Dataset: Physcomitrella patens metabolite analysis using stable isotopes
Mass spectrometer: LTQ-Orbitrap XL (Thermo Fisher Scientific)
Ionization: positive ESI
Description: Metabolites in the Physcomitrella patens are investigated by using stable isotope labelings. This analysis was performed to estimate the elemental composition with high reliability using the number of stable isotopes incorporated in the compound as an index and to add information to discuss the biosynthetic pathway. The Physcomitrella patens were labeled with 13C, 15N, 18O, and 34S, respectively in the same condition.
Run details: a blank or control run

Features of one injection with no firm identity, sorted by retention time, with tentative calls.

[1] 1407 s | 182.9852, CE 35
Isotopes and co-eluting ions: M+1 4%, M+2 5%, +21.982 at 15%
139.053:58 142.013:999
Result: Reads as inorganic or metal-containing ion. A better scan would help confirm this.

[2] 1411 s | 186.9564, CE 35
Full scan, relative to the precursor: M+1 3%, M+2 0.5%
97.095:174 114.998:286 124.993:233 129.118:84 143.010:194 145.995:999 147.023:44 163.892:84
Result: Reads as inorganic or metal-containing ion. A better scan would help confirm this.

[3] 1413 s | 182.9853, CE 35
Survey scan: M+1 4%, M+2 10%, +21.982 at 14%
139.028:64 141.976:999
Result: Reads as inorganic or metal-containing ion. A better scan would help confirm this.

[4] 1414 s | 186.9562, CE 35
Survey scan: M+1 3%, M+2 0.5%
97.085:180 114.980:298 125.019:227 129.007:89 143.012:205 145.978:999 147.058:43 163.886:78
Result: Reads as inorganic or metal-containing ion. A better scan would help confirm this.

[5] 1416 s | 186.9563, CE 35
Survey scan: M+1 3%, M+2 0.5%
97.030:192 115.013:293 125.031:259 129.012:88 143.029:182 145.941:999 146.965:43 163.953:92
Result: Reads as inorganic or metal-containing ion. A better scan would help confirm this.

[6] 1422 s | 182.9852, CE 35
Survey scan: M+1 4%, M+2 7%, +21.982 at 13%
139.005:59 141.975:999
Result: Reads as inorganic or metal-containing ion.

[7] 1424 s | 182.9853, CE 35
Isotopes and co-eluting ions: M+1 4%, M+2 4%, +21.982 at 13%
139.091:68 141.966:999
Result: Reads as inorganic or metal-containing ion.

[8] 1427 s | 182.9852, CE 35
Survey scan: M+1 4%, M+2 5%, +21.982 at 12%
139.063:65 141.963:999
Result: Reads as inorganic or metal-containing ion.

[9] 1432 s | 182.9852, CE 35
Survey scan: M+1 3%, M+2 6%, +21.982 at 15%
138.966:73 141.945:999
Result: Reads as inorganic or metal-containing ion.

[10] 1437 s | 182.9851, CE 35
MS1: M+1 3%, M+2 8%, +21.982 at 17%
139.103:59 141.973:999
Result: Reads as inorganic or metal-containing ion.

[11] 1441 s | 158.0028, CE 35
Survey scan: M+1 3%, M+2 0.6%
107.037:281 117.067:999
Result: Reads as inorganic or metal-containing ion. A better scan would help confirm this.

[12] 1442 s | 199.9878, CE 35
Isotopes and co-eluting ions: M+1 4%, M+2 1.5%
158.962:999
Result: Reads as inorganic or metal-containing ion.

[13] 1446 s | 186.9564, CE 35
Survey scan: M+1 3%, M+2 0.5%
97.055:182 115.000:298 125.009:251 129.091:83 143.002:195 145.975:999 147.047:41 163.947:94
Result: Reads as inorganic or metal-containing ion. A better scan would help confirm this.

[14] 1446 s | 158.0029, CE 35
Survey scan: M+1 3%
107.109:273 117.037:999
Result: Reads as inorganic or metal-containing ion. A better scan would help confirm this.

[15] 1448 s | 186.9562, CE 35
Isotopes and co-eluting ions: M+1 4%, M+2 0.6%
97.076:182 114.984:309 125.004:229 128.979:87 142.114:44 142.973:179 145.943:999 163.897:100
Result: Reads as inorganic or metal-containing ion. A better scan would help confirm this.

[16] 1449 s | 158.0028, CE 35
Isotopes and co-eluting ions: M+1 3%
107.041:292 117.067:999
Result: Reads as inorganic or metal-containing ion. A better scan would help confirm this.

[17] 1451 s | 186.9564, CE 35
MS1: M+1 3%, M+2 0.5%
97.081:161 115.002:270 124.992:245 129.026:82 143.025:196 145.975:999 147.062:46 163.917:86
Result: Reads as inorganic or metal-containing ion. A better scan would help confirm this.

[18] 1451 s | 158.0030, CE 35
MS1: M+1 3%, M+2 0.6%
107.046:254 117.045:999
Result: Reads as inorganic or metal-containing ion. A better scan would help confirm this.

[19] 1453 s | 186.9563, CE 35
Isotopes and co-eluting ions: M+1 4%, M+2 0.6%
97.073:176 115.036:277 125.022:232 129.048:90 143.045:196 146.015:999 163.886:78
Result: Reads as inorganic or metal-containing ion. A better scan would help confirm this.
